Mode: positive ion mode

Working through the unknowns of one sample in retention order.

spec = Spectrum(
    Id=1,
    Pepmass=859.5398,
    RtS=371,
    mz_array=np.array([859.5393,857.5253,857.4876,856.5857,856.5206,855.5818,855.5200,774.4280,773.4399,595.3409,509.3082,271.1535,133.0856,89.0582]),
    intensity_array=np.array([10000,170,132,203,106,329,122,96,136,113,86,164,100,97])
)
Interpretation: Tentative composition C43H80NaO15+. A better scan would help confirm this.

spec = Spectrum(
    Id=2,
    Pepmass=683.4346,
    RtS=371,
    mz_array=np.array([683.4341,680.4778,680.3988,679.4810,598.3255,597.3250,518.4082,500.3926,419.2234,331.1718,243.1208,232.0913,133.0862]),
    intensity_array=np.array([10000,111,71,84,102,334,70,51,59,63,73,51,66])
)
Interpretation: Tentative composition C37H63O11+. A better scan would help confirm this.

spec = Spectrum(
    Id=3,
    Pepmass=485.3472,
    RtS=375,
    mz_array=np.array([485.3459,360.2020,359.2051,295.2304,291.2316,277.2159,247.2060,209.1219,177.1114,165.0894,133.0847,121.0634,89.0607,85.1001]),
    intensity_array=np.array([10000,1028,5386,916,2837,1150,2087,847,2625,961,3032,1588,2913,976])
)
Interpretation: [M+H]+ of C27H48O7; a weak lead is CCCCCCCCCc1ccc(OCCOCCOCCOCCOCCOCCO)cc1 or something close to it. A better scan would help confirm this. (p = 0.50).
Ranked candidates for C27H48O7 [M+H]+: CCCCCCCCCc1ccc(OCCOCCOCCOCCOCCOCCO)cc1: 0.11 | CCCCCCC(C)(C)c1ccc(OCCOCCOCCOCCOCCOCCO)cc1: 0.10 | something else: 0.79
Peaks: m/z 485.3459 C27H49O7+ precursor | m/z 359.2051 C18H31O7+ | m/z 291.2316 C19H31O2+ | m/z 277.2159 C18H29O2+ | m/z 247.2060 C17H27O+ | m/z 85.1001 C6H13+

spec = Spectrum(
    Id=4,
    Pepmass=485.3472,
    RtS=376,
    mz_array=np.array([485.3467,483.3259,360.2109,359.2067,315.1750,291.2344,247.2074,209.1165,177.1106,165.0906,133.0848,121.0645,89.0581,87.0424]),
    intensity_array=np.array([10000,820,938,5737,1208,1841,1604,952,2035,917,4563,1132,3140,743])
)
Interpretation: [M+H]+ of C27H48O7; a weak lead is CCCCCCCCCc1ccc(OCCOCCOCCOCCOCCOCCO)cc1 or something close to it. Likely class: Benzene and substituted derivatives. A better scan would help confirm this. (p = 0.50).
Ranked candidates for C27H48O7 [M+H]+: CCCCCCCCCc1ccc(OCCOCCOCCOCCOCCOCCO)cc1: 0.11 | CCCCCCC(C)(C)c1ccc(OCCOCCOCCOCCOCCOCCO)cc1: 0.10 | something else: 0.79
Peaks: m/z 485.3467 C27H49O7+ precursor | m/z 359.2067 C18H31O7+ | m/z 209.1165 C12H17O3+ | m/z 165.0906 C10H13O2+ | m/z 121.0645 C8H9O+

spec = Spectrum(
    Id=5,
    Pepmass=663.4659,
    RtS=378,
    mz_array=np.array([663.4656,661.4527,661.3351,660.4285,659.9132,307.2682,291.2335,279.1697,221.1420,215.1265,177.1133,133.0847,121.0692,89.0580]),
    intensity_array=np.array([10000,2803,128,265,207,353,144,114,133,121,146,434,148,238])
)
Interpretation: Tentative composition C33H68NaO11+. This ion alone may not settle the call.

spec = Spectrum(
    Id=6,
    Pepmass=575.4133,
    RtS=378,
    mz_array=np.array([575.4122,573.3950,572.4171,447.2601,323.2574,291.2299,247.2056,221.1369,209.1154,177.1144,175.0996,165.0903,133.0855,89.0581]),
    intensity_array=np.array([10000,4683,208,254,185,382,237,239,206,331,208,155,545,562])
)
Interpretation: Tentative composition C29H60NaO9+. This ion alone may not settle the call.

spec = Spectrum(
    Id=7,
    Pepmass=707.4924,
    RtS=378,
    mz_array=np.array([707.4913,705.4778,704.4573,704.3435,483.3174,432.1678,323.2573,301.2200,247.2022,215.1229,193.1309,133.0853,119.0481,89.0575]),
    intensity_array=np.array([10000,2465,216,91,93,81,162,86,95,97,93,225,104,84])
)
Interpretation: Tentative composition C46H69NaO2P+. A better scan would help confirm this.

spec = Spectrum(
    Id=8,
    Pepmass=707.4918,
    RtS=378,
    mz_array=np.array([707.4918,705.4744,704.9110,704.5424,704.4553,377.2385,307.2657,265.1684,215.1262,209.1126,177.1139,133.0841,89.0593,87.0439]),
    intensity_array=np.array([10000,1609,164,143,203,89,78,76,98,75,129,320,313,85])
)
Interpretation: Tentative composition C46H69NaO2P+. A better scan would help confirm this.

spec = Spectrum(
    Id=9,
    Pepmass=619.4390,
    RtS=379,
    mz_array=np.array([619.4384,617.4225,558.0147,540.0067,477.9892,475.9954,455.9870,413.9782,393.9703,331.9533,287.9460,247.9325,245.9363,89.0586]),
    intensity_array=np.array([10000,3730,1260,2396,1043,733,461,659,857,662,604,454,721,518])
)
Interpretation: Tentative composition C31H64NaO10+. This ion alone may not settle the call.

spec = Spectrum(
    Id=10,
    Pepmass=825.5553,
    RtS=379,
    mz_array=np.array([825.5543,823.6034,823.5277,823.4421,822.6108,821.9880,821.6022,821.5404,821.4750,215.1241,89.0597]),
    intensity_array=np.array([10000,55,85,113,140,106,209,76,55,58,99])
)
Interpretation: Tentative composition C40H82NaO15+. This ion alone may not settle the call.

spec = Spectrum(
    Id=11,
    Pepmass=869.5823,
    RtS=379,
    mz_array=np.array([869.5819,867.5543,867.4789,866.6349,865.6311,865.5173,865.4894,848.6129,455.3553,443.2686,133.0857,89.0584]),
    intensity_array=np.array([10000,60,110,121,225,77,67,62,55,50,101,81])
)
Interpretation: Tentative composition C42H86NaO16+. This ion alone may not settle the call.

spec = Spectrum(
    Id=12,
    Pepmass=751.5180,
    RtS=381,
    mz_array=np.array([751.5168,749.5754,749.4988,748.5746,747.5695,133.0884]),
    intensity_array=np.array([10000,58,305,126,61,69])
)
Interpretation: Tentative composition C43H77O6P2+. A better scan would help confirm this.

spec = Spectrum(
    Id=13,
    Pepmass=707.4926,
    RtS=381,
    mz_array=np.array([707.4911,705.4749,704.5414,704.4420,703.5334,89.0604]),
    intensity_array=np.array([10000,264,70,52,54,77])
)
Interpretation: Tentative composition C46H69NaO2P+. A better scan would help confirm this.

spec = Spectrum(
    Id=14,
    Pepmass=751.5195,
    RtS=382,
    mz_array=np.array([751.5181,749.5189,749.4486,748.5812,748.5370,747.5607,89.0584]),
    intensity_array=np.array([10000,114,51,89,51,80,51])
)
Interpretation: Tentative composition C43H77O6P2+. A better scan would help confirm this.

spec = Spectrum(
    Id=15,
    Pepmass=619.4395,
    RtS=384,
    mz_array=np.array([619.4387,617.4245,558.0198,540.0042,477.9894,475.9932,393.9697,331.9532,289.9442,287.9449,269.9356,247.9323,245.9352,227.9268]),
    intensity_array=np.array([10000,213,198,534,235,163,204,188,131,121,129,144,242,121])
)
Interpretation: Tentative composition C31H64NaO10+. This ion alone may not settle the call.
